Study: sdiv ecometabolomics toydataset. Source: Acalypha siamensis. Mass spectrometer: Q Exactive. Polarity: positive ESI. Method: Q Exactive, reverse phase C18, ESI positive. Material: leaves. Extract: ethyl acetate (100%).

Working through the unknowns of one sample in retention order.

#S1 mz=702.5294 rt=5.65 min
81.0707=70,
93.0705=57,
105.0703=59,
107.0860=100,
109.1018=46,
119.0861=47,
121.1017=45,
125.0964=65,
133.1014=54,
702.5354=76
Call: By mass alone: 133.1014 C10H13+, 121.1017 C9H13+, 119.0861 C9H11+, 109.1018 C8H13+, 107.0860 C8H11+, 105.0703 C8H9+, 93.0705 C7H9+, 81.0707 C6H9+. Formula: undetermined. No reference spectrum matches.

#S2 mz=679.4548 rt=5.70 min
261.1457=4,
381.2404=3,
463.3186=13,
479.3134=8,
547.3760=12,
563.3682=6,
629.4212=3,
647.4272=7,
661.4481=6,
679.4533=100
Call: Neutral losses: H2O to 661.4481, CH4O to 647.4272. Ranked ion formulas (unconfirmed): C37H63N2O9+ 0.67. If right, neutral C37H62N2O9, [M+H]+. If C37H63N2O9+: peaks explained: 661.4481 C37H61N2O8+, 647.4272 C36H59N2O8+, 629.4212 C36H57N2O7+, 563.3682 C31H51N2O7+, 547.3760 C31H51N2O6+, 479.3134 C26H43N2O6+, 463.3186 C26H43N2O5+, 381.2404 C20H33N2O5+, 261.1457 C11H21N2O5+. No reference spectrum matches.

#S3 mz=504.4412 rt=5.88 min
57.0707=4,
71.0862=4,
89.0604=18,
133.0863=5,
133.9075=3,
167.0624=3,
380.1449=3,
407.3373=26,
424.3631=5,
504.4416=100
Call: By mass alone: 89.0604 C4H9O2+, 71.0862 C5H11+, 57.0707 C4H9+. Possible markers: 89.0604 (polyethylene glycol unit). Formula: undetermined. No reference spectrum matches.

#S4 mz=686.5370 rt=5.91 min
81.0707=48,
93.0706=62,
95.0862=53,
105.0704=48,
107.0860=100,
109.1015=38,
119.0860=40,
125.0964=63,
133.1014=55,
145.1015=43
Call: Ranked ion formulas (unconfirmed): C42H72NO6+ 0.74. If C42H72NO6+: fragments: 145.1015 C11H13+, 133.1014 C10H13+, 125.0964 C8H13O+, 119.0860 C9H11+, 109.1015 C8H13+, 107.0860 C8H11+, 105.0704 C8H9+, 95.0862 C7H11+, 93.0706 C7H9+, 81.0707 C6H9+. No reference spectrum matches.

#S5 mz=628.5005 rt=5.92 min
87.0447=3,
89.0604=100 <C4H9O2+>,
133.0860=60 <C6H13O3+>,
177.1121=12 <C8H17O4+>,
381.4586=3,
415.2536=36 <C18H39O10+>,
490.1299=2,
541.1581=2,
628.5023=31 <C32H70NO10+ (precursor)>
Call: [M+NH4]+ of C32H66O10; a weak lead is CCCCCCCCCCCCCCOCCOCCOCCOCCOCCOCCOCCOCCOCCO or something close to it.
Chance of each structure for C32H66O10 [M+NH4]+: CCCCCCCCCCCCCCOCCOCCOCCOCCOCCOCCOCCOCCOCCO, p=0.66; something else, p=0.34

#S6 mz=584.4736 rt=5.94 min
87.0444=4,
89.0602=100 <C4H9O2+>,
133.0858=47 <C6H13O3+>,
177.1118=14 <C8H17O4+>,
283.1741=2,
371.2265=51,
567.4427=3,
584.4719=26 <C30H66NO9+ (precursor)>
Call: [M+NH4]+ of C30H62O9; a weak lead is CCCCCCCCCCCCCCOCCOCCOCCOCCOCCOCCOCCOCCO or something close to it.
Chance of each structure for C30H62O9 [M+NH4]+: CCCCCCCCCCCCCCOCCOCCOCCOCCOCCOCCOCCOCCO, p=0.60; something else, p=0.40

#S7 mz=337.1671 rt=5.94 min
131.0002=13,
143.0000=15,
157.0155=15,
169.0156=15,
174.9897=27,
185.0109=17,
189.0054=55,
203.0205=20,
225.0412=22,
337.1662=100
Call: Likely metal adduct ion.

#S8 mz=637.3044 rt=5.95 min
57.0707=26 <C4H9+>,
83.0497=27 <C5H7O+>,
147.1166=24 <C11H15+>,
239.0463=9,
337.0231=57,
393.0858=26 <C15H23O8P2+>,
469.1154=13,
525.1791=43 <C25H35O8P2+>,
581.2419=78 <C29H43O8P2+>,
637.3037=100 <C33H51O8P2+ (precursor)>
Call: Ion formula probably C33H51O8P2+.

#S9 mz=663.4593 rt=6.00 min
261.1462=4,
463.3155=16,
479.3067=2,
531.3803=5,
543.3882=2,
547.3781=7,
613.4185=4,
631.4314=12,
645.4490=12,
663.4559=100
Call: Neutral losses: H2O to 645.4490. Formula: undetermined. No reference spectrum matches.

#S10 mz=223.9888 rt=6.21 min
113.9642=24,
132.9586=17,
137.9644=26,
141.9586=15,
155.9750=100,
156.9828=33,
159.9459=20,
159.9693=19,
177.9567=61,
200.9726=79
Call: Likely inorganic or metal-containing ion.

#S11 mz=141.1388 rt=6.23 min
70.0660=100 <C4H8N+>,
72.0816=37 <C4H10N+>,
86.0042=9,
96.0815=30 <C6H10N+>,
98.0970=53 <C6H12N+>,
112.0872=10,
116.9724=59,
117.9805=17,
124.1124=30 <C8H14N+>,
141.1387=65 <C8H17N2+ (precursor)>
Call: Ion C8H17N2+, likely [M+H]+ of C8H16N2; structure open.

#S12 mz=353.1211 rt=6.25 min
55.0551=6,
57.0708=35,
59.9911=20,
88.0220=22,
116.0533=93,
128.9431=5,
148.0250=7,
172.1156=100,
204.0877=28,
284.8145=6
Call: By mass alone: 57.0708 C4H9+, 55.0551 C4H7+. Formula: undetermined. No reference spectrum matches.

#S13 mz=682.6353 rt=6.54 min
60.0453=61 <C2H6NO+>,
67.0551=10 <C5H7+>,
95.0860=9 <C7H11+>,
121.1017=10 <C9H13+>,
262.2534=28 <C18H32N+>,
263.2404=10,
280.2636=15 <C18H34NO+>,
646.6132=15 <C42H80NO3+>,
664.6251=100 <C42H82NO4+>,
682.6375=55 <C42H84NO5+ (precursor)>
Call: Probably Cer 42:1;O4, C42H83NO5, as [M+H]+.

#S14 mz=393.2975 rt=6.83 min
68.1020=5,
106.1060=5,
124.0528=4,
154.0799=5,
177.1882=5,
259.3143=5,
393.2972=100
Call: Ion formula C22H42NaO4+; adduct and structure open. Another ion of the same compound would help confirm this.

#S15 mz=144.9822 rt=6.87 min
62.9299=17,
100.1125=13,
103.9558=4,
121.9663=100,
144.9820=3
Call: Likely inorganic or metal-containing ion. A better scan would help confirm this.

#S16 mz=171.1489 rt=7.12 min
72.0451=15 <C3H6NO+>,
72.0814=2,
83.0860=5 <C6H11+>,
89.0714=17 <C3H9N2O+>,
100.1124=100 <C6H14N+>,
128.1432=6 <C8H18N+>,
130.1588=4,
171.1487=22 <C9H19N2O+ (precursor)>
Call: Ion C9H19N2O+, likely [M+H]+ of C9H18N2O; structure open.
Chance of each structure for C9H18N2O [M+H]+: 2-amino-N-cyclohexylpropanamide, CC(N)C(=O)NC1CCCCC1, p=0.21; something else, p=0.79

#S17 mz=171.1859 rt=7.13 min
72.0452=12,
72.0814=4,
83.0861=5 <C6H11+>,
89.0716=19,
100.1126=100 <C6H14N+>,
128.1432=5 <C8H18N+>,
130.1592=4,
171.1855=6 <C10H23N2+ (precursor)>
Call: Ion C10H23N2+, likely [M+H]+ of C10H22N2; structure open.

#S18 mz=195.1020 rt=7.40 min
68.9979=20 <C3HO2+>,
85.1019=7,
89.0605=45,
125.0964=22 <C8H13O+>,
133.0859=13,
153.0913=100 <C9H13O2+>,
163.0393=5,
195.1013=18 <C11H15O3+ (precursor)>
Call: Ion C11H15O3+, likely [M+H]+ of C11H14O3; structure open.

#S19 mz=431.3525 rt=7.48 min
55.0361=5,
57.0707=9 <C4H9+>,
70.9903=5,
71.0864=7 <C5H11+>,
151.0750=11 <C9H11O2+>,
165.0549=8 <C9H9O3+>,
167.0703=62 <C9H11O3+>,
171.1168=6 <C13H15+>,
431.3531=100 <C28H47O3+ (precursor)>
Call: Ion formula C28H47O3+; adduct and structure open. A better scan would help confirm this.
Chance of each structure for C28H46O3 [M+H]+: CC(=CCC1=C(O)C(C)=C(C)C(=O)C1=O)CCCC(C)CCCC(C)CCCC(C)C, p=0.21; CC1=C(C)C2=C(CCC(C)(CCCC(C)CCCC(C)CCCC(C)C)O2)C(=O)C1=O, p=0.15; something else, p=0.64

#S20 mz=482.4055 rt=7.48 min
68.0545=6,
89.0604=100,
133.0858=32,
177.1128=6,
205.2036=6,
212.7646=8,
283.1760=94 <C12H27O7+>,
381.4650=23,
475.0119=7,
482.4068=8 <C25H56NO7+ (precursor)>
Call: Ion C25H56NO7+, likely [M+NH4]+ of C25H52O7; structure open. Likely class: Organooxygen compounds.
Chance of each structure for C25H52O7 [M+NH4]+: CCCCCCCCCCCCCOCCOCCOCCOCCOCCOCCO, p=0.28; CCCCCCCCCCCC(C)OCCOCCOCCOCCOCCOCCO (in silico), p=0.06; something else, p=0.66

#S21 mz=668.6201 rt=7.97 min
60.0454=100 <C2H6NO+>,
81.0705=30 <C6H9+>,
83.0862=11 <C6H11+>,
95.0861=21 <C7H11+>,
262.2531=55 <C18H32N+>,
280.2640=30 <C18H34NO+>,
381.4434=18,
632.5970=22 <C41H78NO3+>,
650.6093=99 <C41H80NO4+>,
668.6185=94 <C41H82NO5+ (precursor)>
Call: Ion C41H82NO5+, likely [M+H]+ of C41H81NO5; structure open.

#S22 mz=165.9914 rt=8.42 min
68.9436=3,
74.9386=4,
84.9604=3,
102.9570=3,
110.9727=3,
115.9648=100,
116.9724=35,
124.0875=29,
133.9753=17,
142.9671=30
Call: Likely inorganic or metal-containing ion.

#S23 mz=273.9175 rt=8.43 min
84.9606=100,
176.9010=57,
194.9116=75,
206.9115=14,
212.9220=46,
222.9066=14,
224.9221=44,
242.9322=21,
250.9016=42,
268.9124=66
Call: Likely inorganic or metal-containing ion.

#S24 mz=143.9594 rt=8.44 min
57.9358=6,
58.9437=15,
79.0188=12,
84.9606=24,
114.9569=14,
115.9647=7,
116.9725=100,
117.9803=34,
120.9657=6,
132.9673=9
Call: Likely inorganic or metal-containing ion.

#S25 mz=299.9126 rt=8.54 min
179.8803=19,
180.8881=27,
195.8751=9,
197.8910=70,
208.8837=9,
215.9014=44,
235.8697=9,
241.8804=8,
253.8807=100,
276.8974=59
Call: Likely inorganic or metal-containing ion.
